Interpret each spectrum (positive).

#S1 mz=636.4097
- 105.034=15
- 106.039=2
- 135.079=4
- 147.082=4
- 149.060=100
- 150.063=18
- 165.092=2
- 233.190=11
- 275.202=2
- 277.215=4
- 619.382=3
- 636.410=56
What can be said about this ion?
Likely formula C35H54O9 ([M+NH4]+, ion C35H58NO9+). tR 480 s.
Fragment ions: 105.034 C7H5O+ | 149.060 C9H9O2+ | 233.190 C16H25O+ | 277.215 C18H29O2+ | 636.410 C35H58NO9+ (precursor)
Ranked candidates for C35H54O9 [M+NH4]+: CC(C)(C)CC(C)(C)c1ccc(OCCOCCOCCOCCOCCOCCOCCOC(=O)c2ccccc2)cc1 (in silico) 17% | CCCCCCCCc1ccc(OCCOCCOCCOCCOCCOCCOCCOC(=O)c2ccccc2)cc1 4% | something else 79%

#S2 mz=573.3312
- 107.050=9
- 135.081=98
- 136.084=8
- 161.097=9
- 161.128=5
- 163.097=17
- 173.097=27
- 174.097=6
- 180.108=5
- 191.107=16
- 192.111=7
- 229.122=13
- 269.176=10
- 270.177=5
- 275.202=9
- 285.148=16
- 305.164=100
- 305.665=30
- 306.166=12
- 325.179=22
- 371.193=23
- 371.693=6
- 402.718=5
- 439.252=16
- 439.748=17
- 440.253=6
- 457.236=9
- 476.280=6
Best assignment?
Low-mass fragments fit 135.081 C9H11O+, 107.050 C7H7O+. tR 558 s.

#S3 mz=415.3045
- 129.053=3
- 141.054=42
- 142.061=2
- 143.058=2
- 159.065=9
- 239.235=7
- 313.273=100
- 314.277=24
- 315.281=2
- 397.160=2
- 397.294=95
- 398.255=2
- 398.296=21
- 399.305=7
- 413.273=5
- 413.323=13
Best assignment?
Ion formula probably C23H43O6+. tR 499 s.
Fragment ions: 141.054 C7H9O3+ | 159.065 C7H11O4+ | 239.235 C16H31O+ | 313.273 C19H37O3+ | 397.294 C23H41O5+ loss of H2O

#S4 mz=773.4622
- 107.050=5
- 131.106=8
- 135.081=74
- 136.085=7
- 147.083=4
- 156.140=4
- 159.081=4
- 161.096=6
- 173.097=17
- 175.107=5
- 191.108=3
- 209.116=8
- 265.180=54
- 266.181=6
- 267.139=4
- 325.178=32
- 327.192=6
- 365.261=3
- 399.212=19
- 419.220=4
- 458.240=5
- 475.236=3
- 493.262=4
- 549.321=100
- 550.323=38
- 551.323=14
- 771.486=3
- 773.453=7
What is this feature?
Ion formula probably C47H65O9+. tR 513 s.
Fragment ions: 107.050 C7H7O+ | 131.106 C7H15O2+ | 135.081 C9H11O+ | 159.081 C11H11O+ | 161.096 C11H13O+ | 173.097 C12H13O+ | 209.116 C12H17O3+ | 265.180 C16H25O3+ | 325.178 C21H25O3+ | 399.212 C31H27+ | 549.321 C34H45O6+
Ranked candidates for C47H64O9 [M+H]+: CCCCOCC(O)COc1ccc(C(C)(C)c2ccc(OCC(O)COc3ccc(C(C)(C)c4ccc(OCC(O)COCCCC)cc4)cc3)cc2)cc1 (in silico) 14% | something else 86%

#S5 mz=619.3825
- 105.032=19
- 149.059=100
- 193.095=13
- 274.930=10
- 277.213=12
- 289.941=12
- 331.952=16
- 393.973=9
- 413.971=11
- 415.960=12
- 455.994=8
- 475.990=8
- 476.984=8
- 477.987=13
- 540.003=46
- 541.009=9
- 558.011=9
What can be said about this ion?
Ion formula probably C35H55O9+. This scan alone may not settle the call. Much of the strong signal is not assigned to this ion. tR 484 s.

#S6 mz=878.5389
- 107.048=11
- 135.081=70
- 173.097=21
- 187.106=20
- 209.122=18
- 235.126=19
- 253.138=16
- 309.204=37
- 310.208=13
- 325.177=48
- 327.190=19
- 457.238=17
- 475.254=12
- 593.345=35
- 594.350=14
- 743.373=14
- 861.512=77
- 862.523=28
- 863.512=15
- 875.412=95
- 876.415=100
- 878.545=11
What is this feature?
Neutral losses: NH3 to 861.512. Low-mass fragments fit 135.081 C9H11O+. tR 497 s.

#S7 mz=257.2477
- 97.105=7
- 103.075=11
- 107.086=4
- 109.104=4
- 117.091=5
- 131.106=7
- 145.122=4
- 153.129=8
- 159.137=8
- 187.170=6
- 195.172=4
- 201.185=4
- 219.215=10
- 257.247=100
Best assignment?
Tentatively Methyl pentadecanoate, CCCCCCCCCCCCCCC(=O)OC or a related isomer (C16H32O2, [M+H]+). tR 520 s.

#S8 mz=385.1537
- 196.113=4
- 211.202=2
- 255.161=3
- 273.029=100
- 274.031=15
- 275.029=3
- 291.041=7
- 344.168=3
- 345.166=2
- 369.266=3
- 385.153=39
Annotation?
[M+Na]+ of C20H27O4P, probably 2-Ethylhexyl diphenyl phosphate, CCCCC(CC)COP(=O)(Oc1ccccc1)Oc1ccccc1. tR 448 s.
Fragment ions: 273.029 C12H11NaO4P+ | 385.153 C20H27NaO4P+ (precursor)
Ranked candidates for C20H27O4P [M+Na]+: 2-Ethylhexyl diphenyl phosphate, CCCCC(CC)COP(=O)(Oc1ccccc1)Oc1ccccc1 85% | something else 15%

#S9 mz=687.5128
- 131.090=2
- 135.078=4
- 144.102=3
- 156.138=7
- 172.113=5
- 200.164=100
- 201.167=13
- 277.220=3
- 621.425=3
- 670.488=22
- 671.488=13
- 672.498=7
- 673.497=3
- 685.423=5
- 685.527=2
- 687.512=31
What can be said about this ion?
Neutral losses: NH3 to 670.488. Low-mass fragments fit 172.113 C12H14N+. tR 551 s.

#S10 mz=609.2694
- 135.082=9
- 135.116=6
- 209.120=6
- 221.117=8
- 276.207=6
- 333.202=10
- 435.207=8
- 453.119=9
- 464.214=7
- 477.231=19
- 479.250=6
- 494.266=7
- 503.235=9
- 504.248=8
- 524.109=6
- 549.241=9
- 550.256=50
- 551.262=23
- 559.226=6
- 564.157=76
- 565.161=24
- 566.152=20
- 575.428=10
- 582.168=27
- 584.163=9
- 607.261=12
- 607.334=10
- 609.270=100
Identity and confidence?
Ion formula probably C32H42NaO10+. tR 521 s.

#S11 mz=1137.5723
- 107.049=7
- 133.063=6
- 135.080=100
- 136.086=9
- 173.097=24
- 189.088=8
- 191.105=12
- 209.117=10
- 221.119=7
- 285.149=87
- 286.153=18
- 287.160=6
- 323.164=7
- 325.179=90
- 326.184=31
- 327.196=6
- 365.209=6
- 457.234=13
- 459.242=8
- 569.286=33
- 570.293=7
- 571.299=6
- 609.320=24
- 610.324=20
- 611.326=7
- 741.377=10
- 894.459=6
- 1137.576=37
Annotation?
Likely formula C72H80O12 ([M+H]+, ion C72H81O12+). tR 561 s.
Fragment ions: 107.049 C7H7O+ | 135.080 C9H11O+ | 173.097 C12H13O+ | 191.105 C12H15O2+ | 209.117 C12H17O3+ | 285.149 C18H21O3+ | 323.164 C21H23O3+ | 325.179 C21H25O3+ | 327.196 C21H27O3+ | 365.209 C24H29O3+ | 459.242 C19H39O12+ | 1137.576 C72H81O12+ (precursor)

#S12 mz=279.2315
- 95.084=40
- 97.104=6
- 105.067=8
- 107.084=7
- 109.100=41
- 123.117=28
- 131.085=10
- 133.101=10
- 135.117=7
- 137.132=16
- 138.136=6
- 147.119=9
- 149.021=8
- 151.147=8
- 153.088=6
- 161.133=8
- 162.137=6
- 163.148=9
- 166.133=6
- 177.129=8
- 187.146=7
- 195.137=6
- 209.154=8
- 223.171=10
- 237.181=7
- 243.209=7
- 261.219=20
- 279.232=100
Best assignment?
Composition C18H31O2+; not identified further. tR 446 s.

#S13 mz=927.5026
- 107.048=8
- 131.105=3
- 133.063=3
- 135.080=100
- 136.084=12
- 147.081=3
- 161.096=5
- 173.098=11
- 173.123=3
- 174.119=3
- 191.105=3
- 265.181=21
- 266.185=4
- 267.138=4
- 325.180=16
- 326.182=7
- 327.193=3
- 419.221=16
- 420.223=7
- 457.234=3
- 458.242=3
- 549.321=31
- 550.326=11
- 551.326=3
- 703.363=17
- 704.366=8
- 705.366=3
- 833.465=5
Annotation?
Ion formula probably C54H67N6O8+. tR 515 s.
Fragment ions: 135.080 C9H11O+ | 161.096 C11H13O+ | 265.181 C16H25O3+ | 267.138 C18H19O2+ | 325.180 C21H25O3+ | 833.465 C53H61N4O5+ loss of CH6N2O3

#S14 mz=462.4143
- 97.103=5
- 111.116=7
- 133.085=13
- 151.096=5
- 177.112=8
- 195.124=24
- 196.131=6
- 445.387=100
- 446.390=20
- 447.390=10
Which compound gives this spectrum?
Tentatively 2-[2-[2-(2-octadec-9-enoxyethoxy)ethoxy]ethoxy]ethanol, CCCCCCCCC=CCCCCCCCCOCCOCCOCCOCCO or a related isomer (C26H52O5, [M+NH4]+). tR 567 s.
Fragment ions: 111.116 C8H15+ | 151.096 C6H15O4+ | 195.124 C8H19O5+ | 445.387 C26H53O5+ loss of NH3
Ranked candidates for C26H52O5 [M+NH4]+: 2-[2-[2-(2-octadec-9-enoxyethoxy)ethoxy]ethoxy]ethanol, CCCCCCCCC=CCCCCCCCCOCCOCCOCCOCCO 67% | something else 33%

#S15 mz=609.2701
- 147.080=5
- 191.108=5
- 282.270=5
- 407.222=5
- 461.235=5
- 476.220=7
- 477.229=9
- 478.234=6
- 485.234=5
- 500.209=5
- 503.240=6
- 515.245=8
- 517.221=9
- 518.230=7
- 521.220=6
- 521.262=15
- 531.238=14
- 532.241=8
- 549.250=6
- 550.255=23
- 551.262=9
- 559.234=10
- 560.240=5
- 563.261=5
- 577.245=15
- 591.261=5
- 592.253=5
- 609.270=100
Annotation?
Ion formula probably C35H37N4O6+. tR 479 s.
Fragment ions: 147.080 C10H11O+ | 477.229 C30H29N4O2+ | 517.221 C32H29N4O3+ loss of C3H8O3 | 521.220 C31H29N4O4+ loss of C4H8O2 | 531.238 C33H31N4O3+ loss of C2H6O3 | 532.241 C30H34N3O6+ loss of C5H3N | 549.250 C33H33N4O4+ loss of C2H4O2 | 551.262 C33H35N4O4+ loss of C2H2O2 | 559.234 C34H31N4O4+ loss of CH6O2 | 560.240 C34H32N4O4+• | 577.245 C34H33N4O5+ loss of CH4O | 591.261 C35H35N4O5+ loss of H2O | 609.270 C35H37N4O6+ (precursor)

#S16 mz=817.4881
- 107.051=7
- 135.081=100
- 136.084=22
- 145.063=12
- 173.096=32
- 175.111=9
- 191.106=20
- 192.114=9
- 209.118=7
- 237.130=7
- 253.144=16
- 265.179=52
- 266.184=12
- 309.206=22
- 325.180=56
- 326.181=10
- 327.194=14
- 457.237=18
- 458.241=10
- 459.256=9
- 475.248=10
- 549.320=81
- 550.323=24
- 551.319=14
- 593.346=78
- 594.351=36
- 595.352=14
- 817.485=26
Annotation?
Low-mass fragments fit 135.081 C9H11O+. tR 504 s.

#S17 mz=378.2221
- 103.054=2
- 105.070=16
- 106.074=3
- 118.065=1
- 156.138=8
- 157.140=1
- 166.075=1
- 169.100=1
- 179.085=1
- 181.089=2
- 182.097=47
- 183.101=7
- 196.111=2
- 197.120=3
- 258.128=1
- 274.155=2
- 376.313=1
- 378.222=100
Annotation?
Tentatively 4-(1-phenylethyl)-N-[4-(1-phenylethyl)phenyl]aniline, CC(c1ccccc1)c1ccc(Nc2ccc(C(C)c3ccccc3)cc2)cc1 (C28H27N, [M+H]+). tR 511 s.
Fragment ions: 105.070 C8H9+ | 182.097 C13H12N+ | 196.111 C14H14N+ | 378.222 C28H28N+ (precursor)
Ranked candidates for C28H27N [M+H]+: 4-(1-phenylethyl)-N-[4-(1-phenylethyl)phenyl]aniline, CC(c1ccccc1)c1ccc(Nc2ccc(C(C)c3ccccc3)cc2)cc1 67% | something else 33%

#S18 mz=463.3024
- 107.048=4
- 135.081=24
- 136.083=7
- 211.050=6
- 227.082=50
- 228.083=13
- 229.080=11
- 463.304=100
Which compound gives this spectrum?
Ion formula probably C25H44NaO6+. tR 510 s.
Fragment ions: 107.048 C7H7O+ | 135.081 C9H11O+ | 463.304 C25H44NaO6+ (precursor)

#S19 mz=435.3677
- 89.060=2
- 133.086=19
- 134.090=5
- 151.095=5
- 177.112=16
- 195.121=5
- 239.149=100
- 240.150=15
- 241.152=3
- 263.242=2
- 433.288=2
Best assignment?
Tentatively CCCCCCCCCCCCCCOCCOCCOCCOCCOCCO or a related isomer (C24H50O6, [M+H]+). Class: Organooxygen compounds. tR 468 s.
Fragment ions: 151.095 C6H15O4+ | 195.121 C8H19O5+ | 239.149 C10H23O6+
Ranked candidates for C24H50O6 [M+H]+: CCCCCCCCCCCCCCOCCOCCOCCOCCOCCO 52% | something else 48%

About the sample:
Species: Cyanobacteria
Mass spectrometer: maXis
Dataset: Cyanobacteria Plate 32 33 34
Accession: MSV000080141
